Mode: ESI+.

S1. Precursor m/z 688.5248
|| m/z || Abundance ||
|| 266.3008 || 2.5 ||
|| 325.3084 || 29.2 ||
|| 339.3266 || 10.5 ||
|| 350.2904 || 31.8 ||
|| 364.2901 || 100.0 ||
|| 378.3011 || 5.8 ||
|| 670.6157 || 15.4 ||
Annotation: The ion is C38H75NO7P+. Class: Glycerophospholipids. This scan alone may not settle the call. (p = 0.98). Retention time: 3375 s.
Peaks: 339.3266 C22H43O2+; 378.3011 C23H40NO3+

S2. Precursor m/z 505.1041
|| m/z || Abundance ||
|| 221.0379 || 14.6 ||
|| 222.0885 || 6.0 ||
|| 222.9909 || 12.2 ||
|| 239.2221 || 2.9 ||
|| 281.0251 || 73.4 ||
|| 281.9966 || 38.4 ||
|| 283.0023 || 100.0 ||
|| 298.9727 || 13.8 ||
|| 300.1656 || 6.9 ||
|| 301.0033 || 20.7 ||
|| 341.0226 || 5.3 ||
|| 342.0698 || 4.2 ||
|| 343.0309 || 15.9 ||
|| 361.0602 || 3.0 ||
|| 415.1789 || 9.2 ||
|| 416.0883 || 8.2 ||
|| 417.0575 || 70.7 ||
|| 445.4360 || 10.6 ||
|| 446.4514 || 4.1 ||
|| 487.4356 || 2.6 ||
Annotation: Reads as siloxane background ion. This scan alone may not settle the call. (p = 0.93). Retention time: 3340 s.

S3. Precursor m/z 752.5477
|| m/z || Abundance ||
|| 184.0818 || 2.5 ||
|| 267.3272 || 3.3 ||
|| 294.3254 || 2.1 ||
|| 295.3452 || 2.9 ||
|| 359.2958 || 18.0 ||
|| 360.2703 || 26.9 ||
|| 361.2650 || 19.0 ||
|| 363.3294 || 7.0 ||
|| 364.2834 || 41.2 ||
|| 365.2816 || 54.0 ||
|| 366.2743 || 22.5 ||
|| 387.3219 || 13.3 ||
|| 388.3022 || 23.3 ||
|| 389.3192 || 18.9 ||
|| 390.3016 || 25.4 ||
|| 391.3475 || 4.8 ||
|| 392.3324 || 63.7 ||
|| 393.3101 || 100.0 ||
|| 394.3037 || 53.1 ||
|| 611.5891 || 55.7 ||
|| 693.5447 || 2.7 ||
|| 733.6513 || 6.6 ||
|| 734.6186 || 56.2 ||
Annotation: The ion is C43H77NO7P+. What was isolated is the M+2 isotope of that ion. Retention time: 3392 s.

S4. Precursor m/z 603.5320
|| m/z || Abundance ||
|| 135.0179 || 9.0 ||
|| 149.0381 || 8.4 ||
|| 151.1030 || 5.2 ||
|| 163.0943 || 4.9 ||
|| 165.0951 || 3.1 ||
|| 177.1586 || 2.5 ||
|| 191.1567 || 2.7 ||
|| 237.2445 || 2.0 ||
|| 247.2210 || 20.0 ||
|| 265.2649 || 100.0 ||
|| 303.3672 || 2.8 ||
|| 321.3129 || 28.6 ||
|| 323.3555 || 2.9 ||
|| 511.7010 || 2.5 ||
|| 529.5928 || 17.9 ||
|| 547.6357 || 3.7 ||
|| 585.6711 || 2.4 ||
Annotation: The ion is C39H71O4+. This scan alone may not settle the call. Much of the strong signal is not assigned to this ion. Retention time: 3375 s.

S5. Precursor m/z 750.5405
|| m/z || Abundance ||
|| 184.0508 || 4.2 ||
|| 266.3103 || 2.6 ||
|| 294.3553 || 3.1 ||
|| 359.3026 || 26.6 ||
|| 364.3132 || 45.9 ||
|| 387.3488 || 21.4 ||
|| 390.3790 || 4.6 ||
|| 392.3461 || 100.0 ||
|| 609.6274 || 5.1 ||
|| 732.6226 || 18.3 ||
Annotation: Best ion formula, uncertain: C43H77NO7P+. This scan alone may not settle the call. (p = 0.64). Retention time: 3391 s.
Peaks: 387.3488 C23H47O4+

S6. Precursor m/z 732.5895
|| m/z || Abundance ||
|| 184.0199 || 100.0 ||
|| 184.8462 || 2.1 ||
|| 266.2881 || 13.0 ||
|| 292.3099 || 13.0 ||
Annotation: Best ion formula, uncertain: C41H83NO7P+. This scan alone may not settle the call. Much of the strong signal is not assigned to this ion. Retention time: 3342 s.

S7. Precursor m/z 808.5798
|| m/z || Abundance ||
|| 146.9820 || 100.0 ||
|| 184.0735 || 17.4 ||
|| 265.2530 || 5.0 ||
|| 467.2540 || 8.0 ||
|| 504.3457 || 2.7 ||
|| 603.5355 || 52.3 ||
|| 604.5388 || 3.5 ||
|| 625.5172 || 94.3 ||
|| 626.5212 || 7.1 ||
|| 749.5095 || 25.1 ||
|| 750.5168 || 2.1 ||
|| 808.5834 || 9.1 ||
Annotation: The ion is C44H84NNaO8P+. Class: Glycerophospholipids. (p = 0.95). Retention time: 3338 s.
Peaks: 146.9820 C2H5NaO4P+; 265.2530 C18H33O+; 467.2540 C23H41NaO6P+; 749.5095 C41H75NaO8P+ (C3H9N lost); 808.5834 precursor

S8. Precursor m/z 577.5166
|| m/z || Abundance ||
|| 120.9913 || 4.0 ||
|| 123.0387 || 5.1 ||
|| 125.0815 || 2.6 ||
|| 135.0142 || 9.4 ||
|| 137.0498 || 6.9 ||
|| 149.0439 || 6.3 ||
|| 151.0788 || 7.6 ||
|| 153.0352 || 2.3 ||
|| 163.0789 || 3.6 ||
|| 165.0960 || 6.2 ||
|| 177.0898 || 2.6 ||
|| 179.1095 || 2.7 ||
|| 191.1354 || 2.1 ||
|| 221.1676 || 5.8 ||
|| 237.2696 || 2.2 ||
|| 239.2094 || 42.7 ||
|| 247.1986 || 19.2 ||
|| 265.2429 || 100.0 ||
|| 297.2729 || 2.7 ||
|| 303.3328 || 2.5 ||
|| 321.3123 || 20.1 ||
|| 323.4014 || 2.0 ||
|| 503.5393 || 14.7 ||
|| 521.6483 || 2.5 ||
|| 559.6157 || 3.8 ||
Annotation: The ion is C37H69O4+. This scan alone may not settle the call. Much of the strong signal is not assigned to this ion. Retention time: 3351 s.

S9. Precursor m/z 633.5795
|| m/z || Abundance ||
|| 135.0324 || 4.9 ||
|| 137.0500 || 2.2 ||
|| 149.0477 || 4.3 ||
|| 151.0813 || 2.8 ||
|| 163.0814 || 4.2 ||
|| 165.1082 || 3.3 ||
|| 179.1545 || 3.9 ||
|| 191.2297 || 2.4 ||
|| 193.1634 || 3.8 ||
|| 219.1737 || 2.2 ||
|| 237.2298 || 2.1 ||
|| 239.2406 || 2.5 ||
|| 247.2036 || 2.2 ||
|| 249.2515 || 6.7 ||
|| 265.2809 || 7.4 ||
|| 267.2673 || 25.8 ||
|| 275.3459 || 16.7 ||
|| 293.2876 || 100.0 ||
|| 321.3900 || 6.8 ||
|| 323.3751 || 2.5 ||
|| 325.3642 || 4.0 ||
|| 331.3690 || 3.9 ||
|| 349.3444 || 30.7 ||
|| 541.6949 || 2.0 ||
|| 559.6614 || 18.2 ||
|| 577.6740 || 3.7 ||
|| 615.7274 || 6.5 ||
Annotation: Best ion formula, uncertain: C41H77O4+. Much of the strong signal is not assigned to this ion. Retention time: 3347 s.

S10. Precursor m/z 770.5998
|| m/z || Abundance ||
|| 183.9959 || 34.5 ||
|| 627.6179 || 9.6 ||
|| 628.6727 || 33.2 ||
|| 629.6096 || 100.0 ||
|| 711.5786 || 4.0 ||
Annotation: Best ion formula, uncertain: C44H85NO7P+. This scan alone may not settle the call. Retention time: 3394 s.

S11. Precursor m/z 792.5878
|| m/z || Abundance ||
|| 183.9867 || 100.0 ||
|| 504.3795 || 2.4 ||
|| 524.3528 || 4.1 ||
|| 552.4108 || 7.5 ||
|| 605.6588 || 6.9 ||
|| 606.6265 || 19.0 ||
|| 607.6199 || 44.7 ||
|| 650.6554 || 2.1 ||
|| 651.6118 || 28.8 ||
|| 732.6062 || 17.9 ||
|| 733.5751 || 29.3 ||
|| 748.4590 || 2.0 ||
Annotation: Best ion formula, uncertain: C46H83NO7P+. This scan alone may not settle the call. Retention time: 3346 s.

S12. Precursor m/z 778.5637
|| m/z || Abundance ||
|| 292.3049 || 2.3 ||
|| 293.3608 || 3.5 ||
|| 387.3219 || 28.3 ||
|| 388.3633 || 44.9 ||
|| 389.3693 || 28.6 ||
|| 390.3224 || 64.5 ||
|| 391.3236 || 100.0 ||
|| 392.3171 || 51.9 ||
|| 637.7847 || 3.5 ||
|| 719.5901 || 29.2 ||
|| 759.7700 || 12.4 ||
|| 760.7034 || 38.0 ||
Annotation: Best ion formula, uncertain: C45H79NO7P+. What was isolated is the M+2 isotope of that ion. Retention time: 3356 s.

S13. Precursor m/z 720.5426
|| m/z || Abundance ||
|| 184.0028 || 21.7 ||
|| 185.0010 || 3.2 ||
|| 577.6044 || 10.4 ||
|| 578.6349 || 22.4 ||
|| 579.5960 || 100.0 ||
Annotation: Best ion formula, uncertain: C39H77NO8P+. What was isolated is the M+2 isotope of that ion. (p = 0.83). Retention time: 3355 s.

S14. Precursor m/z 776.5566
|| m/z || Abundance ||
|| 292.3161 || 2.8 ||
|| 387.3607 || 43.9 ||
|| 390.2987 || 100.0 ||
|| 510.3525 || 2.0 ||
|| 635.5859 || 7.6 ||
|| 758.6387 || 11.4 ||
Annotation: Best ion formula, uncertain: C45H79NO7P+. Retention time: 3345 s.

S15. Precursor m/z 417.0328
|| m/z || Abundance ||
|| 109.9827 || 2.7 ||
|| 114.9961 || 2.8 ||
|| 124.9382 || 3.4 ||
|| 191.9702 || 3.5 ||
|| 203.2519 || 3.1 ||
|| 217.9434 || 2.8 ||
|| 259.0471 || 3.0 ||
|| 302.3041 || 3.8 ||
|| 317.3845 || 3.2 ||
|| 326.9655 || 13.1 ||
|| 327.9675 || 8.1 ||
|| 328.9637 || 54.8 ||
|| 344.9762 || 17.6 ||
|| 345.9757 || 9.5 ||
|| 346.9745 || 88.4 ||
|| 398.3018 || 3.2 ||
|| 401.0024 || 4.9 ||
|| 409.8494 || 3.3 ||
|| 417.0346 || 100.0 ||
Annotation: Reads as inorganic or metal-containing ion. (p = 0.80). Retention time: 3340 s.

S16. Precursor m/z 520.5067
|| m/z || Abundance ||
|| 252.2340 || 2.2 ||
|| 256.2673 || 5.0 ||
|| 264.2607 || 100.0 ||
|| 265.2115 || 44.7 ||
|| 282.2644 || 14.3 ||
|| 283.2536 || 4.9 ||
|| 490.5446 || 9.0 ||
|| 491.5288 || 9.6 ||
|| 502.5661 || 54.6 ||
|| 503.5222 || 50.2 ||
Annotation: The ion is C34H66NO2+. This scan alone may not settle the call. Much of the strong signal is not assigned to this ion. Retention time: 3351 s.

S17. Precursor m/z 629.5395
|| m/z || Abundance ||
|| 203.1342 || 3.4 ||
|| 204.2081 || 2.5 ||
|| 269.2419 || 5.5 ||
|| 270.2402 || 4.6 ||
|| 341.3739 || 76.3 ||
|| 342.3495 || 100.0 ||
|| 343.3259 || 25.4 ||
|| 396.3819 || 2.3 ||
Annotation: The ion is C41H71O4+. What was isolated is the M+2 isotope of that ion. Retention time: 3402 s.

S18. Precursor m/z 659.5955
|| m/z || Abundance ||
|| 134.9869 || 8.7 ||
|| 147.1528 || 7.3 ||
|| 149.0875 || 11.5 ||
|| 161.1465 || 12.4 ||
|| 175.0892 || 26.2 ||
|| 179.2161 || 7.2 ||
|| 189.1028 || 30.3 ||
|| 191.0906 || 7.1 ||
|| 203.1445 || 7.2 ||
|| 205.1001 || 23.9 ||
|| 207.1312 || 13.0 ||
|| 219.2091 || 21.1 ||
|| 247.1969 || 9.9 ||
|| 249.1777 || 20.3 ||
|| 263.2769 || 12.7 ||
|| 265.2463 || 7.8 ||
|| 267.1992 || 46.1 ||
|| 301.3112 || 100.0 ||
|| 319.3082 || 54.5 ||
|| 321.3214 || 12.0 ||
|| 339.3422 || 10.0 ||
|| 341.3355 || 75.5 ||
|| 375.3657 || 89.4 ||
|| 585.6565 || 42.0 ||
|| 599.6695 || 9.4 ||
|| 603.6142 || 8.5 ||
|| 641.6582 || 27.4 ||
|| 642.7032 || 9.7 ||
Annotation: Best ion formula, uncertain: C43H79O4+. Retention time: 3381 s.

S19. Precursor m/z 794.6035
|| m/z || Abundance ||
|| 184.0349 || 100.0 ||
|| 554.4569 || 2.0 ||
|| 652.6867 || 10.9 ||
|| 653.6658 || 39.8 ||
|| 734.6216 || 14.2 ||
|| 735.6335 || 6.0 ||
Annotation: Best ion formula, uncertain: C46H85NO7P+. This scan alone may not settle the call. Retention time: 3392 s.

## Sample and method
Organism: Homo sapiens
Acquired on: LTQ Orbitrap Velos
Preparation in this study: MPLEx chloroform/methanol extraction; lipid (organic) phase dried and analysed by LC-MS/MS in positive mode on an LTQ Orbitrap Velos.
Time: 12 hours
Treatment: MERS-CoV delta16 mutant infection
Method: lipidomics, positive mode
Material: Calu-3 2B4 cells
Title: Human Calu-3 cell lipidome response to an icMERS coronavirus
